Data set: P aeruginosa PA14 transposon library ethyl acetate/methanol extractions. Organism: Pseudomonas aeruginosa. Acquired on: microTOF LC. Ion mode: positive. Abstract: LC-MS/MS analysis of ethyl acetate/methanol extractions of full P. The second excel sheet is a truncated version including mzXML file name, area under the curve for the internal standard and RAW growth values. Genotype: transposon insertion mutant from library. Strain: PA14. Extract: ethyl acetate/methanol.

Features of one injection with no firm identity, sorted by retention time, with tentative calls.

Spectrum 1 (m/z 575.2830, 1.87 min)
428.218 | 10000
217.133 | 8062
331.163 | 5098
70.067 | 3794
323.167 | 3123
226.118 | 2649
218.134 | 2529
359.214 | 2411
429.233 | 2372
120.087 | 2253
[M+H]+ of C27H38N6O8; a weak lead is NC(=O)CCC(NC(=O)C1CCCN1C(=O)C1CCCN1C(=O)C(N)Cc1ccccc1)C(=O)NC(CO)C(=O)O or something close to it. Likely class: Polypeptides. This scan alone may not settle the call.
Structure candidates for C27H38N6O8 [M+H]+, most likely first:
- NC(=O)CCC(NC(=O)C1CCCN1C(=O)C1CCCN1C(=O)C(N)Cc1ccccc1)C(=O)NC(CO)C(=O)O (0.62)
- not listed (0.38)
Peaks:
- 70.067: C4H8N+
- 217.133: C13H17N2O+
- 226.118: C10H16N3O3+

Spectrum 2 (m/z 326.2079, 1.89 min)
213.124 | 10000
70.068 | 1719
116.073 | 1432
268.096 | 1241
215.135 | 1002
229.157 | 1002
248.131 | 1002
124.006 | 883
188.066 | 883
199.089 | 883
Ion formula probably C16H28N3O4+.
Structure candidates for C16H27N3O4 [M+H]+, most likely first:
- Ile-Pro-Pro, CCC(C)C(N)C(=O)N1CCCC1C(=O)N1CCCC1C(=O)O (0.32)
- Leu-Pro-Pro, CC(C)CC(N)C(=O)N1CCCC1C(=O)N1CCCC1C(=O)O (0.25)
- not listed (0.43)
Peaks:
- 188.066: C6H10N3O4+
- 213.124: C10H17N2O3+
- 248.131: C14H18NO3+ (loss of C2H10N2O)

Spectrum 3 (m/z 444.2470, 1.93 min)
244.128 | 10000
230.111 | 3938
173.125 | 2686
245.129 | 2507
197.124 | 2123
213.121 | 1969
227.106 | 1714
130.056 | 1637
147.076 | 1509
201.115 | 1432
C19H34N5O7+; most likely C19H33N5O7 as [M+H]+. No structure assigned. This scan alone may not settle the call.
Structure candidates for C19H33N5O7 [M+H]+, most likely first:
- CC(C)C(NC(=O)C(N)C(C)O)C(=O)N1CCCC1C(=O)NC(CCC(N)=O)C(=O)O (in silico) (0.07)
- CCC(C)C(NC(=O)C(N)CO)C(=O)N1CCCC1C(=O)NC(CCC(N)=O)C(=O)O (in silico) (0.05)
- not listed (0.88)
Peaks:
- 147.076: C5H11N2O3+
- 197.124: C5H17N4O4+
- 201.115: C11H13N4+
- 227.106: C15H15O2+

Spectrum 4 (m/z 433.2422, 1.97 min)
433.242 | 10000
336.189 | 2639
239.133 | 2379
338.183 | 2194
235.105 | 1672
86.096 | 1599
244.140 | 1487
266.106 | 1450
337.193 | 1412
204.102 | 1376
Ion formula probably C20H34N4NaO5+. Another ion of the same compound would help confirm this.
Peaks:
- 86.096: C5H12N+
- 204.102: C12H14NO2+
- 239.133: C7H19N4O5+
- 244.140: C12H19N3NaO+
- 433.242: precursor

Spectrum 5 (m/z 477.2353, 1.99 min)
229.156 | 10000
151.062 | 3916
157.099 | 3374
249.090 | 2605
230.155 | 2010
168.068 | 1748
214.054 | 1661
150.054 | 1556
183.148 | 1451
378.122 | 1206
C20H37N4O7S+; most likely C20H36N4O7S as [M+H]+. No structure assigned. This scan alone may not settle the call.
Peaks:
- 151.062: C6H7N4O+
- 157.099: C7H13N2O2+
- 168.068: C5H14NO3S+
- 183.148: C10H19N2O+
- 214.054: C9H12NO3S+

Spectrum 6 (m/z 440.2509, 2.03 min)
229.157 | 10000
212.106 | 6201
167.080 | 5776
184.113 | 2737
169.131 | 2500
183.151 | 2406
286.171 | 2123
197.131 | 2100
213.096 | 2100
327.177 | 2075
C20H34N5O6+; most likely C20H33N5O6 as [M+H]+. No structure assigned. This scan alone may not settle the call.
Peaks:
- 183.151: C10H19N2O+
- 184.113: C13H14N+
- 197.131: C15H17+
- 212.106: C14H14NO+
- 213.096: C8H13N4O3+
- 286.171: C8H24N5O6+
- 327.177: C17H27O6+

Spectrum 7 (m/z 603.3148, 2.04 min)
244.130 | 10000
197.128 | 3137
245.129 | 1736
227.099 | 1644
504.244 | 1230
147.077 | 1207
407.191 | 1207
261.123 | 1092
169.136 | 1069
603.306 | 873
Likely CC(C)C(N)C(=O)N1CCCC1C(=O)NC(Cc1ccc(O)cc1)C(=O)N1CCCC1C(=O)NC(CCC(N)=O)C(=O)O or a close isomer (C29H42N6O8, [M+H]+).
Structure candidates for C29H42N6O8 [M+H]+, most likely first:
- CC(C)C(N)C(=O)N1CCCC1C(=O)NC(Cc1ccc(O)cc1)C(=O)N1CCCC1C(=O)NC(CCC(N)=O)C(=O)O (0.74)
- not listed (0.26)
Peaks:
- 147.077: C5H11N2O3+
- 197.128: C10H17N2O2+
- 227.099: C5H15N4O6+
- 244.130: C10H18N3O4+
- 245.129: C14H17N2O2+
- 261.123: C14H17N2O3+
- 504.244: C24H34N5O7+ (loss of C5H9NO)
- 603.306: precursor

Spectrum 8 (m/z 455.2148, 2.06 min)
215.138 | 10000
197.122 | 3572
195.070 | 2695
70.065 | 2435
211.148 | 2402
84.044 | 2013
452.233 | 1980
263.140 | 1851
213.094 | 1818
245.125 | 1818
C20H31N4O8+; most likely C20H30N4O8 as [M+H]+. No structure assigned. Likely class: Polypeptides. This scan alone may not settle the call.
Structure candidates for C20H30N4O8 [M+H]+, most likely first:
- CC(C)C(NC(=O)C1CCCN1C(=O)C(CCC(=O)O)NC(=O)C1CCC(=O)N1)C(=O)O (in silico) (0.18)
- not listed (0.82)
Peaks:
- 70.065: C4H8N+
- 84.044: C4H6NO+
- 197.122: C5H17N4O4+
- 211.148: C16H19+
- 215.138: C10H19N2O3+
- 245.125: C9H17N4O4+

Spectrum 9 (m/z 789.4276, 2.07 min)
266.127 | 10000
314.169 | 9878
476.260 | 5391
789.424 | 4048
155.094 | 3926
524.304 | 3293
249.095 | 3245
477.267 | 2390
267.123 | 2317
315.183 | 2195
C36H57N10O10+; most likely C36H56N10O10 as [M+H]+. No structure assigned.
Structure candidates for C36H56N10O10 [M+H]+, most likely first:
- CCC(C)C(NC(=O)C1CCCN1C(=O)C(CCC(N)=O)NC(=O)C(N)Cc1cnc[nH]1)C(=O)N1CCCC1C(=O)N1CCCC1C(=O)NC(C(=O)O)C(C)O (in silico) (0.08)
- CC(C)CC(NC(=O)C1CCCN1C(=O)C(CCC(N)=O)NC(=O)C(N)Cc1cnc[nH]1)C(=O)N1CCCC1C(=O)N1CCCC1C(=O)NC(C(=O)O)C(C)O (in silico) (0.06)
- not listed (0.86)
Peaks:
- 155.094: C6H11N4O+
- 789.424: precursor

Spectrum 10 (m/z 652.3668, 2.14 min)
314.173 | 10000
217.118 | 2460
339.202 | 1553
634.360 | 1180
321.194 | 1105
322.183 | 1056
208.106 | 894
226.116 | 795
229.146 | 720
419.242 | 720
C30H50N7O9+; most likely C30H49N7O9 as [M+H]+. No structure assigned. Likely class: Polypeptides. This scan alone may not settle the call.
Structure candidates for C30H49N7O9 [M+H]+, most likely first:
- CC(C)CC(NC(=O)C1CCCN1C(=O)C(N)CCC(N)=O)C(=O)N1CCCC1C(=O)N1CCCC1C(=O)NC(C(=O)O)C(C)O (in silico) (0.11)
- not listed (0.89)
Peaks:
- 229.146: C13H17N4+
- 634.360: C30H48N7O8+ (loss of H2O)

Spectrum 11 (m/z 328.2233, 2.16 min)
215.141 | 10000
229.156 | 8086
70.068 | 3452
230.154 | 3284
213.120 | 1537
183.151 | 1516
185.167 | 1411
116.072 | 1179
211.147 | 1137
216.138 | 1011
Ion formula probably C16H30N3O4+.
Structure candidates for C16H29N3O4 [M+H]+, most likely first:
- Ile-Pro-Val, CCC(C)C(N)C(=O)N1CCCC1C(=O)NC(C(=O)O)C(C)C (0.18)
- CCC(C)C(NC(=O)C1CCCN1C(=O)C(N)C(C)C)C(=O)O (0.13)
- Diprotin B, CC(C)CC(NC(=O)C1CCCN1C(=O)C(N)C(C)C)C(=O)O (0.12)
- Leu-Pro-Val, CC(C)CC(N)C(=O)N1CCCC1C(=O)NC(C(=O)O)C(C)C (0.04)
- not listed (0.53)
Peaks:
- 116.072: C5H10NO2+
- 183.151: C10H19N2O+
- 185.167: C10H21N2O+
- 216.138: C14H18NO+
- 229.156: C11H21N2O3+ (loss of C5H9NO)
- 230.154: C15H20NO+ (loss of CH10N2O3)

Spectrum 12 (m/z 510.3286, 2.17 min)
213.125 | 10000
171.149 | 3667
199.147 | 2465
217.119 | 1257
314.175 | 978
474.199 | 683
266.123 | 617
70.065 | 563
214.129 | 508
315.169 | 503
[M+H]+ of C25H43N5O6; a weak lead is CC(C)C(N)C(=O)NC(C(=O)NC(C(=O)N1CCCC1C(=O)N1CCCC1C(=O)O)C(C)C)C(C)C or something close to it. Likely class: Polypeptides. This scan alone may not settle the call.
Structure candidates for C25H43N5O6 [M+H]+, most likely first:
- CC(C)C(N)C(=O)NC(C(=O)NC(C(=O)N1CCCC1C(=O)N1CCCC1C(=O)O)C(C)C)C(C)C (0.65)
- not listed (0.35)
Peaks:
- 70.065: C4H8N+
- 171.149: C9H19N2O+
- 199.147: C15H19+
- 217.119: C9H17N2O4+
- 266.123: C11H16N5O3+
- 315.169: C13H23N4O5+

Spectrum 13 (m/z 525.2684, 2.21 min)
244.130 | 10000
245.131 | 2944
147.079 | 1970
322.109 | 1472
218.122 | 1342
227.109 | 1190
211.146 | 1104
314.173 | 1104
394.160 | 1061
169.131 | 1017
C23H37N6O8+; most likely C23H36N6O8 as [M+H]+. No structure assigned. Likely class: Polypeptides. This scan alone may not settle the call.
Peaks:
- 147.079: C10H11O+
- 244.130: C10H18N3O4+
- 394.160: C18H24N3O7+

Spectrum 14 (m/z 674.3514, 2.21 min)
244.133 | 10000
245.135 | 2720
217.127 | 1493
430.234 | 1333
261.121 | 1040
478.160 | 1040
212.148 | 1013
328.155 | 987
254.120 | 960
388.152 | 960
C30H49N7NaO9+; most likely C30H49N7O9 as [M+Na]+. No structure assigned. Another ion of the same compound would help confirm this.

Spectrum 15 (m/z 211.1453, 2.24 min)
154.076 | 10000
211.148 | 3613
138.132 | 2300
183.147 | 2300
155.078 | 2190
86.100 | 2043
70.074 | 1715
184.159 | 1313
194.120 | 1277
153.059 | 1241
Ion formula probably C11H19N2O2+. Much of the strong signal is not assigned to this ion.

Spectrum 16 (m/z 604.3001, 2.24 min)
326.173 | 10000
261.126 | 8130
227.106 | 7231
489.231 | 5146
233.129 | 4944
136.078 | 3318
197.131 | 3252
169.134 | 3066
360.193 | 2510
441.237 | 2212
Ion formula probably C29H42N5O9+. This scan alone may not settle the call.
Structure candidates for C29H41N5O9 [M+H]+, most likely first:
- beta-casochemotide-1, CC(C)C(NC(=O)C1CCCN1C(=O)C(N)Cc1ccc(O)cc1)C(=O)NC(CCC(=O)O)C(=O)N1CCCC1C(=O)O (0.45)
- not listed (0.55)
Peaks:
- 169.134: C9H17N2O+
- 197.131: C15H17+
- 227.106: C15H15O2+
- 233.129: C13H17N2O2+
- 489.231: C24H33N4O7+

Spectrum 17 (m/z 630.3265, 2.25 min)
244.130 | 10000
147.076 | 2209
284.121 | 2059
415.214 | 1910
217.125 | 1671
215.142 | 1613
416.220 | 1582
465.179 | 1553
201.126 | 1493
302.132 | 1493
C30H44N7O8+; most likely C30H43N7O8 as [M+H]+. No structure assigned. Likely class: Polypeptides. This scan alone may not settle the call.
Structure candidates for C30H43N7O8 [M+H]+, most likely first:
- NCCCCC(NC(=O)C1CCC(=O)N1)C(=O)NC(Cc1ccccc1)C(=O)N1CCCC1C(=O)NC(CCC(N)=O)C(=O)O (in silico) (0.21)
- not listed (0.79)
Peaks:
- 147.076: C5H11N2O3+
- 201.126: C14H17O+
- 215.142: C15H19O+

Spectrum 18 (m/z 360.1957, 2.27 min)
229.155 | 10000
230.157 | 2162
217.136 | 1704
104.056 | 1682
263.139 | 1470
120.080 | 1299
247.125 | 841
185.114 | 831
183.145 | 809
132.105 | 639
C16H30N3O4S+; most likely C16H29N3O4S as [M+H]+. No structure assigned.
Structure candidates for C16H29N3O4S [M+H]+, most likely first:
- Met-Pro-Ile, CCC(C)C(NC(=O)C1CCCN1C(=O)C(N)CCSC)C(=O)O (0.26)
- Met-Pro-Leu, CSCCC(N)C(=O)N1CCCC1C(=O)NC(CC(C)C)C(=O)O (0.21)
- not listed (0.53)
Peaks:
- 120.080: C8H10N+
- 217.136: C10H21N2OS+
- 229.155: C11H21N2O3+
- 247.125: C14H19N2S+
- 263.139: C14H19N2O3+ (loss of C2H11NOS)

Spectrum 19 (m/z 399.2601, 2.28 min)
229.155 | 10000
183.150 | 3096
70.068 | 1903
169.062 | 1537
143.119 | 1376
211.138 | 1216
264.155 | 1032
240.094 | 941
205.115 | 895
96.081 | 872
Ion formula probably C19H35N4O5+.
Structure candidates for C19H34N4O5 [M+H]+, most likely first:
- CCC(C)C(NC(=O)C1CCCN1C(=O)C(NC(=O)C(C)N)C(C)C)C(=O)O (0.18)
- CCC(C)C(NC(=O)C1CCCN1C(=O)C(CC(C)C)NC(=O)CN)C(=O)O (in silico) (0.03)
- not listed (0.79)
Peaks:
- 96.081: C6H10N+
- 143.119: C7H15N2O+
- 169.062: C7H9N2O3+
- 183.150: C10H19N2O+
- 211.138: C6H19N4O4+
- 229.155: C11H21N2O3+
- 264.155: C10H22N3O5+

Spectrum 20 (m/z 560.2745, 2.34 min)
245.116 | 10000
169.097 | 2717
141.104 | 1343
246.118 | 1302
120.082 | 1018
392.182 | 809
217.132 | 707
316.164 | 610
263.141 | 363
Likely CC(N)C(=O)N1CCCC1C(=O)NC(Cc1ccccc1)C(=O)N1CCCC1C(=O)NC(CCC(=O)O)C(=O)O or a close isomer (C27H37N5O8, [M+H]+). Likely class: Polypeptides.
Structure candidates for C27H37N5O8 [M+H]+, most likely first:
- CC(N)C(=O)N1CCCC1C(=O)NC(Cc1ccccc1)C(=O)N1CCCC1C(=O)NC(CCC(=O)O)C(=O)O (0.77)
- not listed (0.23)
Peaks:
- 120.082: C8H10N+
- 141.104: C7H13N2O+
- 169.097: C8H13N2O2+

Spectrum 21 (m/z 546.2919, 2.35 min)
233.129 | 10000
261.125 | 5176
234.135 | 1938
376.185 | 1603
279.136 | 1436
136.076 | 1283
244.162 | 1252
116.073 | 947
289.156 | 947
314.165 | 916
[M+H]+ of C27H39N5O7; a weak lead is CC(N)C(=O)NC(C(=O)N1CCCC1C(=O)NC(Cc1ccc(O)cc1)C(=O)N1CCCC1C(=O)O)C(C)C or something close to it. This scan alone may not settle the call.
Structure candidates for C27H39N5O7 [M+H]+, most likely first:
- CC(N)C(=O)NC(C(=O)N1CCCC1C(=O)NC(Cc1ccc(O)cc1)C(=O)N1CCCC1C(=O)O)C(C)C (0.54)
- not listed (0.46)
Peaks:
- 136.076: C8H10NO+
- 233.129: C13H17N2O2+

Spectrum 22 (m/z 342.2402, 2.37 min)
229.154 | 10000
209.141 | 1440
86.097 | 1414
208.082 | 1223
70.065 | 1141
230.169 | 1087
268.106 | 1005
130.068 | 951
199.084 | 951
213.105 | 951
[M+H]+ of C17H31N3O4; a weak lead is diprotin A, CCC(C)C(N)C(=O)N1CCCC1C(=O)NC(C(=O)O)C(C)CC or something close to it.
Structure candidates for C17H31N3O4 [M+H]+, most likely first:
- diprotin A, CCC(C)C(N)C(=O)N1CCCC1C(=O)NC(C(=O)O)C(C)CC (0.41)
- Ile-Pro-Leu, CCC(C)C(N)C(=O)N1CCCC1C(=O)NC(CC(C)C)C(=O)O (0.06)
- not listed (0.53)
Peaks:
- 70.065: C4H8N+
- 86.097: C5H12N+
- 229.154: C11H21N2O3+

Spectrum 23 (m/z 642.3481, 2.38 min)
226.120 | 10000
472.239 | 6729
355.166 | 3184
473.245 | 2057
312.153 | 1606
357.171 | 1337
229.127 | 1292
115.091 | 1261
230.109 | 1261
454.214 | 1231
C28H48N7O10+; most likely C28H47N7O10 as [M+H]+. No structure assigned. This scan alone may not settle the call.

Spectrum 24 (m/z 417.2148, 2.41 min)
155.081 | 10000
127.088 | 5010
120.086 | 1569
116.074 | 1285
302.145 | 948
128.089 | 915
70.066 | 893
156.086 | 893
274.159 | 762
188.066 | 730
Ion formula probably C21H29N4O5+.
Structure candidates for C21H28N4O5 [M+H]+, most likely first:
- NCC(=O)N1CCCC1C(=O)NC(Cc1ccccc1)C(=O)N1CCCC1C(=O)O (in silico) (0.09)
- NCC(=O)N1CCCC1C(=O)N1CCCC1C(=O)NC(Cc1ccccc1)C(=O)O (in silico) (0.04)
- not listed (0.87)
Peaks:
- 70.066: C4H8N+
- 127.088: C6H11N2O+
- 155.081: C7H11N2O2+
- 188.066: C6H10N3O4+
- 274.159: C20H20N+

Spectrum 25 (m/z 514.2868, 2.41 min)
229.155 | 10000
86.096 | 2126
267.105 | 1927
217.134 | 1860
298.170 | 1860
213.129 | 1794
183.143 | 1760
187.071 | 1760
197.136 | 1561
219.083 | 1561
C23H40N5O8+; most likely C23H39N5O8 as [M+H]+. No structure assigned. This scan alone may not settle the call.
Peaks:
- 86.096: C5H12N+
- 187.071: C7H11N2O4+
- 213.129: C15H17O+
- 217.134: C13H17N2O+
- 219.083: C16H11O+
- 229.155: C11H21N2O3+
- 267.105: C10H19O8+
- 298.170: C9H24N5O6+

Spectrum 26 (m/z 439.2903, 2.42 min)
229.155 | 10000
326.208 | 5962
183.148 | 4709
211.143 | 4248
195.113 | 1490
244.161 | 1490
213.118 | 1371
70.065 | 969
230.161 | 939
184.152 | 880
Ion formula probably C22H39N4O5+.
Structure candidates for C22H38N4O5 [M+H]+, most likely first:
- CC(C)CC(N)C(=O)N1CCCC1C(=O)N1CCCC1C(=O)NC(CC(C)C)C(=O)O (0.05)
- CCC(C)C(N)C(=O)N1CCCC1C(=O)N1CCCC1C(=O)NC(C(=O)O)C(C)CC (in silico) (0.04)
- CCC(C)C(N)C(=O)N1CCCC1C(=O)N1CCCC1C(=O)NC(CC(C)C)C(=O)O (in silico) (0.03)
- not listed (0.88)
Peaks:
- 70.065: C4H8N+
- 183.148: C10H19N2O+
- 195.113: C10H15N2O2+
- 211.143: C11H19N2O2+
- 213.118: C5H17N4O5+
- 229.155: C11H21N2O3+

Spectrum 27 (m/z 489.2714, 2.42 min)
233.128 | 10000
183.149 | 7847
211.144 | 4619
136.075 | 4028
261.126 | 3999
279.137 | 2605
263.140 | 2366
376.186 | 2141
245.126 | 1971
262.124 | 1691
C25H37N4O6+; most likely C25H36N4O6 as [M+H]+. No structure assigned. This scan alone may not settle the call.
Structure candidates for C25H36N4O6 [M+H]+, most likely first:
- CC(C)CC(N)C(=O)N1CCCC1C(=O)NC(Cc1ccc(O)cc1)C(=O)N1CCCC1C(=O)O (0.24)
- CCC(C)C(N)C(=O)N1CCCC1C(=O)NC(Cc1ccc(O)cc1)C(=O)N1CCCC1C(=O)O (in silico) (0.04)
- not listed (0.72)
Peaks:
- 136.075: C8H10NO+
- 183.149: C10H19N2O+
- 211.144: C11H19N2O2+
- 233.128: C13H17N2O2+
- 262.124: C18H16NO+
- 263.140: C14H19N2O3+
- 376.186: C19H26N3O5+

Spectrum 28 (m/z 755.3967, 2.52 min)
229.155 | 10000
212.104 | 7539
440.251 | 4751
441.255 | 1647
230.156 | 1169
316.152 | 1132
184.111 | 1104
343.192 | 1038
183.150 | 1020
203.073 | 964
C33H55N8O12+; most likely C33H54N8O12 as [M+H]+. No structure assigned.
Peaks:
- 183.150: C10H19N2O+
- 184.111: C13H14N+
- 212.104: C9H14N3O3+
- 229.155: C11H21N2O3+

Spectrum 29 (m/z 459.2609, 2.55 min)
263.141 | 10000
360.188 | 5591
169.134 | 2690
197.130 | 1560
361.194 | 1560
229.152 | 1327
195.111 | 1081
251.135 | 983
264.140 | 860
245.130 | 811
Ion formula probably C24H35N4O5+. This scan alone may not settle the call.
Structure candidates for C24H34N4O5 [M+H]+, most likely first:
- CC(C)C(N)C(=O)N1CCCC1C(=O)N1CCCC1C(=O)NC(Cc1ccccc1)C(=O)O (in silico) (0.07)
- CC(C)C(NC(=O)C1CCCN1)C(=O)N1CCCC1C(=O)NC(Cc1ccccc1)C(=O)O (in silico) (0.03)
- not listed (0.90)
Peaks:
- 169.134: C9H17N2O+
- 229.152: C11H21N2O3+
- 251.135: C8H19N4O5+
- 264.140: C18H18NO+
- 360.188: C19H26N3O4+ (loss of C5H9NO)
- 361.194: C23H25N2O2+ (loss of CH10N2O3)

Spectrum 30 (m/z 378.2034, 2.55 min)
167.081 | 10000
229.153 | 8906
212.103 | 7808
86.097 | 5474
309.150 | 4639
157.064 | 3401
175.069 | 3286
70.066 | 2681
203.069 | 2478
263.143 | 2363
Likely magnesium adduct ion: MgC18H30N2O5+.
